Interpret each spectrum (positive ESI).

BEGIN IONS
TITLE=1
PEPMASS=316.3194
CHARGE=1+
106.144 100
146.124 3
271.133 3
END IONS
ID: Best ion formula, uncertain: C19H42NO2+. This scan alone may not settle the call. Some main peaks are unassigned, so the spectrum may be mixed. Retention 677 s.

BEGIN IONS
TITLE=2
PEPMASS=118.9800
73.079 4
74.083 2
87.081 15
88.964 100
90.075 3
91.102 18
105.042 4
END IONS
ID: Reads as inorganic or metal-containing ion. This scan alone may not settle the call. Confidence 0.78. Retention 678 s.

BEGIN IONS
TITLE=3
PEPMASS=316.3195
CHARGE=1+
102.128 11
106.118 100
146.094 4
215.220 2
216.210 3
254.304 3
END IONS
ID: Best ion formula, uncertain: C19H42NO2+. This scan alone may not settle the call. Some main peaks are unassigned, so the spectrum may be mixed. Retention 678 s.

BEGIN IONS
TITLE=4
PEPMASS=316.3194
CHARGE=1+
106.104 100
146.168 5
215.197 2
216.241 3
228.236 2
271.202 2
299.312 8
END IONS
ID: Best ion formula, uncertain: C19H42NO2+. This scan alone may not settle the call. Some main peaks are unassigned, so the spectrum may be mixed. Retention 679 s.

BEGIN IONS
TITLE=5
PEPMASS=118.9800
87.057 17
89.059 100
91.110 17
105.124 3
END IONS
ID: Reads as inorganic or metal-containing ion. This scan alone may not settle the call. Confidence 0.78. Retention 680 s.

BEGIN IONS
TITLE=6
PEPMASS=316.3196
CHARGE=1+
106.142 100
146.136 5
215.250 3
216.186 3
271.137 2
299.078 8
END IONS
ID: Best ion formula, uncertain: C19H42NO2+. This scan alone may not settle the call. Some main peaks are unassigned, so the spectrum may be mixed. Retention 680 s.

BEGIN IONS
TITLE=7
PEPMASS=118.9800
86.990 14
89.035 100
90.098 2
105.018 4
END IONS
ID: Reads as inorganic or metal-containing ion. This scan alone may not settle the call. Confidence 0.78. Retention 680 s.

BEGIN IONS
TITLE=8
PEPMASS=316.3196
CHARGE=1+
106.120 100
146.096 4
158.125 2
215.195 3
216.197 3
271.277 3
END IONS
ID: Best ion formula, uncertain: C19H42NO2+. This scan alone may not settle the call. Some main peaks are unassigned, so the spectrum may be mixed. Retention 681 s.

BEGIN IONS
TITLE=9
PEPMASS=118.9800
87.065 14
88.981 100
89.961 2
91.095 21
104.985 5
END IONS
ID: Reads as inorganic or metal-containing ion. Confidence 0.80. Retention 681 s.

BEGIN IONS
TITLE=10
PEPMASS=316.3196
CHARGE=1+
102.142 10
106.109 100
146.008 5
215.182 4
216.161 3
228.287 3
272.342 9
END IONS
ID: Best ion formula, uncertain: C19H42NO2+. This scan alone may not settle the call. Some main peaks are unassigned, so the spectrum may be mixed. Retention 682 s.

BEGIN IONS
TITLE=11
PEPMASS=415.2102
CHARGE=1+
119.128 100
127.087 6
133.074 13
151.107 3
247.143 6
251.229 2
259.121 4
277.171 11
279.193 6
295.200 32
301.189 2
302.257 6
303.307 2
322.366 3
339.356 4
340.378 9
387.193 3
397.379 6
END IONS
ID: Best ion formula, uncertain: C24H31O6+. This scan alone may not settle the call. Some main peaks are unassigned, so the spectrum may be mixed. Retention 682 s.

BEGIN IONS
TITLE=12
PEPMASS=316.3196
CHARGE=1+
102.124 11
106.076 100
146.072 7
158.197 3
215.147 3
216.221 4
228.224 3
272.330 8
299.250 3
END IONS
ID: Best ion formula, uncertain: C19H42NO2+. This scan alone may not settle the call. Some main peaks are unassigned, so the spectrum may be mixed. Retention 683 s.

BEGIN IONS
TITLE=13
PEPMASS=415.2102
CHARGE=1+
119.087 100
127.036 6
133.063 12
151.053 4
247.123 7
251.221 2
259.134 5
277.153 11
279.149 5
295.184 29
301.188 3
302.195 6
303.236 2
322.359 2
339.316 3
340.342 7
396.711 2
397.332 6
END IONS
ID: Best ion formula, uncertain: C24H31O6+. This scan alone may not settle the call. Some main peaks are unassigned, so the spectrum may be mixed. Retention 683 s.

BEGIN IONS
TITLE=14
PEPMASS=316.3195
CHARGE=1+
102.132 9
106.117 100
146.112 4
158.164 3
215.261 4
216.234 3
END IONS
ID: Best ion formula, uncertain: C19H42NO2+. This scan alone may not settle the call. Some main peaks are unassigned, so the spectrum may be mixed. Retention 684 s.

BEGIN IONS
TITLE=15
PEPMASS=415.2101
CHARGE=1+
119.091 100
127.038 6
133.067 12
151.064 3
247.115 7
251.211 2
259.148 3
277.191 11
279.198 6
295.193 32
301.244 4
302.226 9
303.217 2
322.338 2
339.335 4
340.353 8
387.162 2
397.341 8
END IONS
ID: Best ion formula, uncertain: C24H31O6+. This scan alone may not settle the call. Retention 684 s.

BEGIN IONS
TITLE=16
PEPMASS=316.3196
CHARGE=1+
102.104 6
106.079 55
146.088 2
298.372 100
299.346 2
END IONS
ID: Best ion formula, uncertain: C19H42NO2+. This scan alone may not settle the call. Some main peaks are unassigned, so the spectrum may be mixed. Retention 685 s.

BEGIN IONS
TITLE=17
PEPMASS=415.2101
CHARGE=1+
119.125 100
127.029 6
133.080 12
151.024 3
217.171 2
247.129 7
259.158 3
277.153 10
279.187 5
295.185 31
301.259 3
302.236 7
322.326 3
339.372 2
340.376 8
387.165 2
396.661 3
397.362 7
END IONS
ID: Best ion formula, uncertain: C22H32NaO6+. This scan alone may not settle the call. Some main peaks are unassigned, so the spectrum may be mixed. Retention 685 s.

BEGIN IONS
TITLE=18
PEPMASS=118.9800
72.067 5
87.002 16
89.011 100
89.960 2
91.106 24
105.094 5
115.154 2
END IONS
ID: Reads as inorganic or metal-containing ion. This scan alone may not settle the call. Confidence 0.78. Retention 685 s.

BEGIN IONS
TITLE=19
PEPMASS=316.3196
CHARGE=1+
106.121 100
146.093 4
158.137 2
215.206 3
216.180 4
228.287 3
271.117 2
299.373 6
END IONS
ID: Best ion formula, uncertain: C19H42NO2+. This scan alone may not settle the call. Some main peaks are unassigned, so the spectrum may be mixed. Retention 686 s.

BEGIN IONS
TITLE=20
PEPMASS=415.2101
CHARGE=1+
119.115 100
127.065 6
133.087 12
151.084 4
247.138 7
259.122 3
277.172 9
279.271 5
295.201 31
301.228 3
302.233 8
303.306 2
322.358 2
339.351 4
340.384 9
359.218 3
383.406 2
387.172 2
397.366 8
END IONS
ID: Best ion formula, uncertain: C22H32NaO6+. This scan alone may not settle the call. Some main peaks are unassigned, so the spectrum may be mixed. Retention 686 s.

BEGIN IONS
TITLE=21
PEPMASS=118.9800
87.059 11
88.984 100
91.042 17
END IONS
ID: Reads as inorganic or metal-containing ion. This scan alone may not settle the call. Confidence 0.78. Retention 686 s.

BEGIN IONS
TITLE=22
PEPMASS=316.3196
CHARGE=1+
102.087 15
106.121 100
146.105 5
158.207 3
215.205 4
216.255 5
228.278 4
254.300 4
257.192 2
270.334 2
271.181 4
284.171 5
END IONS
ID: Best ion formula, uncertain: C19H42NO2+. This scan alone may not settle the call. Retention 687 s.

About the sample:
Organism: Homo sapiens
Mass spectrometer: LTQ Orbitrap Velos (Thermo Scientific)
Preparation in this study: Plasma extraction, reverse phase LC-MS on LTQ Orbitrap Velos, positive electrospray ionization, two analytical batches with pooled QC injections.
This injection: material: maternal plasma
Data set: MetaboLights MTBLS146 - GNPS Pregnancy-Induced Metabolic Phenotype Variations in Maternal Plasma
